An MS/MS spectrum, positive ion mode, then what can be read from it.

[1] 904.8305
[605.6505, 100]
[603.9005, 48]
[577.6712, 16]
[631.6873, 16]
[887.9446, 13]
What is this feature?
Tentative composition C57H110NO6+. A better scan would help confirm this. Observed at 28.8 min.

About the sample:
Species: Homo sapiens
Mass spectrometer: LTQ Velos ETD
Material: blood plasma
Method: LC-MS/MS lipidomics, positive mode
Study: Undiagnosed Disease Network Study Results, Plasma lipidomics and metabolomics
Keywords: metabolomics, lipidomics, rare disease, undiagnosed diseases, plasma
